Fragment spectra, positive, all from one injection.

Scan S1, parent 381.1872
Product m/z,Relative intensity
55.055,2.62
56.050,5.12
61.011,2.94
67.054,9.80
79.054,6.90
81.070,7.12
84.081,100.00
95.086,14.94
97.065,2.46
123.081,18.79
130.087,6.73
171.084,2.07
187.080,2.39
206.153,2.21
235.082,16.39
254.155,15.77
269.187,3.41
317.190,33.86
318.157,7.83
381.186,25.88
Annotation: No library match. Formula: undetermined. Low-mass fragments fit 130.087 C6H12NO2+, 123.081 C8H11O+, 95.086 C7H11+, 84.081 C5H10N+, 81.070 C6H9+, 79.054 C6H7+, 67.054 C5H7+, 56.050 C3H6N+. Commonly read as 84.081 (lysine or pipecolate immonium), though other structures fit. Retention 501 s.

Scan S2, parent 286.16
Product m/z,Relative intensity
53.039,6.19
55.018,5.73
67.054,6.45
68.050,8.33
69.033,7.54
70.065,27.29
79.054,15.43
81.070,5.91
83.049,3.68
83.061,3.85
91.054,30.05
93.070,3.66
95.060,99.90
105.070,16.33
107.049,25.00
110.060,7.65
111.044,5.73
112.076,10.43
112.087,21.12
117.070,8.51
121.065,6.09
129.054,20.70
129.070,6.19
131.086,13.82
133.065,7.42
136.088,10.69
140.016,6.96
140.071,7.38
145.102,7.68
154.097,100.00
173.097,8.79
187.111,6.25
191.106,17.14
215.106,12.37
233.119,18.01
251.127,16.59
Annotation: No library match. Formula: undetermined. Low-mass fragments fit 154.097 C7H12N3O+, 129.070 C10H9+, 121.065 C8H9O+, 112.087 C5H10N3+, 112.076 C6H10NO+, 111.044 C6H7O2+, 110.060 C6H8NO+, 105.070 C8H9+, 91.054 C7H7+, 81.070 C6H9+, 79.054 C6H7+, 70.065 C4H8N+, 69.033 C4H5O+, 68.050 C4H6N+, 67.054 C5H7+, 55.018 C3H3O+, 53.039 C4H5+. Commonly read as 91.054 (benzyl or tropylium), 70.065 (proline immonium), though other structures fit. Retention 501 s.

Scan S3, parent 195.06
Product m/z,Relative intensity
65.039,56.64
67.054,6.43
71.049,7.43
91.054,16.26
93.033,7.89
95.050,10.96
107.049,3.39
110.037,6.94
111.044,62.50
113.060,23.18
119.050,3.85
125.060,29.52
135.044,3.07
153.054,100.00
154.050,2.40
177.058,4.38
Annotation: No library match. Formula: undetermined. Low-mass fragments fit 95.050 C6H7O+, 93.033 C6H5O+, 91.054 C7H7+, 67.054 C5H7+, 65.039 C5H5+. Commonly read as 91.054 (benzyl or tropylium), though other structures fit. Retention 502 s.

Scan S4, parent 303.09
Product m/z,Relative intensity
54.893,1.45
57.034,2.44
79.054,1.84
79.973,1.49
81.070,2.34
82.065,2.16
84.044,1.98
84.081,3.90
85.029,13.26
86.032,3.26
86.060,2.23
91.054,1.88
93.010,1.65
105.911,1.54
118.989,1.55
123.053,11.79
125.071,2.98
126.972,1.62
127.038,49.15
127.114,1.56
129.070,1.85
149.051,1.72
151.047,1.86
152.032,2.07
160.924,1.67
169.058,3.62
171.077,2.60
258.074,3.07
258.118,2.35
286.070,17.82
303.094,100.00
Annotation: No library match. Formula: undetermined. Low-mass fragments fit 125.071 C6H9N2O+, 85.029 C4H5O2+, 84.081 C5H10N+. Retention 502 s.

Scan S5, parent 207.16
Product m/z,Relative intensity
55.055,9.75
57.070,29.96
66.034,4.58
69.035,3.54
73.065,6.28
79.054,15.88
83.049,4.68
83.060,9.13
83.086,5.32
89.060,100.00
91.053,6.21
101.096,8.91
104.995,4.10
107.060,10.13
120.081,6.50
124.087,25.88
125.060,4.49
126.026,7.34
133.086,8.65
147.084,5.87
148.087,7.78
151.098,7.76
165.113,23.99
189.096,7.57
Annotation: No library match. Formula: undetermined. Low-mass fragments fit 165.113 C8H13N4+, 151.098 C7H11N4+, 148.087 C8H10N3+, 133.086 C6H13O3+, 124.087 C6H10N3+, 107.060 C6H7N2+, 101.096 C6H13O+, 89.060 C4H9O2+, 83.060 C4H7N2+, 73.065 C4H9O+, 57.070 C4H9+. Commonly read as 89.060 (polyethylene glycol unit), though other structures fit. Retention 504 s.

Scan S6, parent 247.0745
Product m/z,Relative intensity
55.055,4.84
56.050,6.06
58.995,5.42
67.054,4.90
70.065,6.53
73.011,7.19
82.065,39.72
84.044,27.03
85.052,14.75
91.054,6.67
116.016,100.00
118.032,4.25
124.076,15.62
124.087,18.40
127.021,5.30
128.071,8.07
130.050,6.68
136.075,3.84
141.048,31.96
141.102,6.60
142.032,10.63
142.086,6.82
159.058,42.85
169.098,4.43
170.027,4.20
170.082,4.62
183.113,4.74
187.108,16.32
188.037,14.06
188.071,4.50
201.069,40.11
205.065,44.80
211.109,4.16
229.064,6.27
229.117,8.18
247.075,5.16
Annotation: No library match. Formula: undetermined. Low-mass fragments fit 142.086 C7H12NO2+, 141.102 C7H13N2O+, 130.050 C5H8NO3+, 128.071 C6H10NO2+, 124.076 C7H10NO+, 91.054 C7H7+, 84.044 C4H6NO+, 82.065 C5H8N+, 70.065 C4H8N+, 56.050 C3H6N+. Commonly read as 84.044 (glutamate or glutamine fragment), though other structures fit. Retention 505 s.

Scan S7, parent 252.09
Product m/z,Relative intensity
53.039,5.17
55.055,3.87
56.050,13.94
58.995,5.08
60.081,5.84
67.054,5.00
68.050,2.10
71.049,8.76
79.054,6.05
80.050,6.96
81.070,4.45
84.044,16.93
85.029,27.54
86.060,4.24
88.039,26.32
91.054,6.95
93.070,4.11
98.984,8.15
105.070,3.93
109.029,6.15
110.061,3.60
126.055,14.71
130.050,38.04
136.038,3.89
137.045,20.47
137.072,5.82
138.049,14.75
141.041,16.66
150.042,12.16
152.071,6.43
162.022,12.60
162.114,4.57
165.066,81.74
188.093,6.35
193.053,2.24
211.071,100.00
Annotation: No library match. Formula: undetermined. Low-mass fragments fit 137.072 C7H9N2O+, 137.045 C5H5N4O+, 130.050 C5H8NO3+, 91.054 C7H7+, 88.039 C3H6NO2+, 85.029 C4H5O2+, 84.044 C4H6NO+, 80.050 C5H6N+, 79.054 C6H7+, 71.049 C4H7O+, 60.081 C3H10N+, 56.050 C3H6N+, 53.039 C4H5+. Commonly read as 85.029 (the acylcarnitine marker), 84.044 (glutamate or glutamine fragment), though other structures fit. Retention 507 s.

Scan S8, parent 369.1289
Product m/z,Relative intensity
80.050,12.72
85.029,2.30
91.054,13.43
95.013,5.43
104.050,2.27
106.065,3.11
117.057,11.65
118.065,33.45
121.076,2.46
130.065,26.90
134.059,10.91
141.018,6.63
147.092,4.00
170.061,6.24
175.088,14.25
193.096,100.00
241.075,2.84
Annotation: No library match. Formula: undetermined. Low-mass fragments fit 130.065 C9H8N+, 118.065 C8H8N+, 95.013 C5H3O2+, 91.054 C7H7+, 80.050 C5H6N+. Commonly read as 130.065 (indole methylene), though other structures fit. Retention 508 s.

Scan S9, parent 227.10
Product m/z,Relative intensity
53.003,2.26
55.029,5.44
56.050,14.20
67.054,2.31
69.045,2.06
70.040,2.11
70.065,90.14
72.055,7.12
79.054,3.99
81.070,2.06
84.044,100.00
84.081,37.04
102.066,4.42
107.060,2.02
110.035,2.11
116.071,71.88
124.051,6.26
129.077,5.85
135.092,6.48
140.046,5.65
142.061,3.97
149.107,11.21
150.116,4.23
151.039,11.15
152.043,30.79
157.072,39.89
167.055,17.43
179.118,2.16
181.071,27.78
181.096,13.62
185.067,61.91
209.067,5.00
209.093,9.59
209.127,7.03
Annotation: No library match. Formula: undetermined. Low-mass fragments fit 116.071 C5H10NO2+, 84.081 C5H10N+, 84.044 C4H6NO+, 72.055 C2H6N3+, 70.065 C4H8N+, 56.050 C3H6N+, 55.029 C2H3N2+. Commonly read as 84.081 (lysine or pipecolate immonium), 84.044 (glutamate or glutamine fragment), 70.065 (proline immonium), though other structures fit. Retention 509 s.

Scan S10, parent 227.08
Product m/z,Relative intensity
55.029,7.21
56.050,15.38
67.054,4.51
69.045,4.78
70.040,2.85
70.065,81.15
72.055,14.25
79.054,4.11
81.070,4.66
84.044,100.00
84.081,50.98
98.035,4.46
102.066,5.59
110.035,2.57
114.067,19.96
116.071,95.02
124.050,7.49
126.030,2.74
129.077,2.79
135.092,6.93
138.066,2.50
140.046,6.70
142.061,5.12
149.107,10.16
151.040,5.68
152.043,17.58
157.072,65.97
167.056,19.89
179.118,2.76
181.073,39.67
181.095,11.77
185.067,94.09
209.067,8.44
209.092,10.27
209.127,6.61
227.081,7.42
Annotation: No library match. Formula: undetermined. Low-mass fragments fit 149.107 C9H13N2+, 135.092 C8H11N2+, 116.071 C5H10NO2+, 102.066 C3H8N3O+, 84.081 C5H10N+, 84.044 C4H6NO+, 72.055 C2H6N3+, 70.065 C4H8N+, 56.050 C3H6N+, 55.029 C2H3N2+. Commonly read as 84.081 (lysine or pipecolate immonium), 84.044 (glutamate or glutamine fragment), 70.065 (proline immonium), though other structures fit. Retention 511 s.

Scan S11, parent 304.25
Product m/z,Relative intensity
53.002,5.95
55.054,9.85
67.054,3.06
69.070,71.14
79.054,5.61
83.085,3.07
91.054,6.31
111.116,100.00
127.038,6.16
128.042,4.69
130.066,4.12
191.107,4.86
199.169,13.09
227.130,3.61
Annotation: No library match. Formula: undetermined. Low-mass fragments fit 111.116 C8H15+, 91.054 C7H7+, 79.054 C6H7+, 69.070 C5H9+, 55.054 C4H7+. Retention 512 s.

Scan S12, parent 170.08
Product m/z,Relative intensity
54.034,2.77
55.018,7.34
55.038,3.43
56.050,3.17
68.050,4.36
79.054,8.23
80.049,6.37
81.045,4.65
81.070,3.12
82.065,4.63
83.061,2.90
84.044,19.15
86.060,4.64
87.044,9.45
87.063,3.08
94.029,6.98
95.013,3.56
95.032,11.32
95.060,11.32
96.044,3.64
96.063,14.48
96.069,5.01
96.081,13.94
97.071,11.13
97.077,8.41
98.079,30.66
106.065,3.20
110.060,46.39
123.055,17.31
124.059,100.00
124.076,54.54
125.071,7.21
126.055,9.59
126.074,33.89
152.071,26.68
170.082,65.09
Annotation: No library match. Formula: undetermined. Low-mass fragments fit 126.055 C6H8NO2+, 125.071 C6H9N2O+, 124.076 C7H10NO+, 123.055 C6H7N2O+, 110.060 C6H8NO+, 97.077 C5H9N2+, 96.081 C6H10N+, 95.060 C5H7N2+, 87.044 C4H7O2+, 84.044 C4H6NO+, 80.049 C5H6N+, 79.054 C6H7+, 55.018 C3H3O+. Commonly read as 84.044 (glutamate or glutamine fragment), though other structures fit. Retention 514 s.

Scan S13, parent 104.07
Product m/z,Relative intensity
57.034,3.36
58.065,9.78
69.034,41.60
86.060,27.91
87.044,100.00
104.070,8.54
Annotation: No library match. Formula: undetermined. Low-mass fragments fit 87.044 C4H7O2+, 86.060 C4H8NO+, 58.065 C3H8N+. Retention 515 s.

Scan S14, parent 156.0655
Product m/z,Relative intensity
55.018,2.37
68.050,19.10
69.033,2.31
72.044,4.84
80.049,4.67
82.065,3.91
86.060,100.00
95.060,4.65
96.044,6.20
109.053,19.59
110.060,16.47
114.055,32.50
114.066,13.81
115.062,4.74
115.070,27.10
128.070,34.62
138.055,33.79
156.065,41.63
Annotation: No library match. Formula: undetermined. Low-mass fragments fit 138.055 C7H8NO2+, 114.055 C5H8NO2+, 110.060 C6H8NO+, 96.044 C5H6NO+, 86.060 C4H8NO+, 68.050 C4H6N+. Retention 517 s.

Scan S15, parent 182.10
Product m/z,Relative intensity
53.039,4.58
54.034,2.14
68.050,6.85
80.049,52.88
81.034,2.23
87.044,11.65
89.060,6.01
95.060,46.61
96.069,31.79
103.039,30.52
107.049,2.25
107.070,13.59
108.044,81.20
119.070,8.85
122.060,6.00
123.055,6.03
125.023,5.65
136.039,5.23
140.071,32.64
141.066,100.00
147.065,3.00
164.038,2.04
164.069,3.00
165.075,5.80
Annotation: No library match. Formula: undetermined. Low-mass fragments fit 80.049 C5H6N+, 68.050 C4H6N+. Retention 517 s.

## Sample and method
Source: Homo sapiens
Mass spectrometer: Q Exactive
Study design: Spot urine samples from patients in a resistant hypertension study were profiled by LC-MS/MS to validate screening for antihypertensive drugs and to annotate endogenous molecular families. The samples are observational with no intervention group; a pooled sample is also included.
Clinical group: resistant hypertension patients
Method: pHILIC, Q Exactive, positive mode MS/MS
Extract: chloroform/methanol/water (1:3:1)
Material: urine
Smoking: Smoker
Project: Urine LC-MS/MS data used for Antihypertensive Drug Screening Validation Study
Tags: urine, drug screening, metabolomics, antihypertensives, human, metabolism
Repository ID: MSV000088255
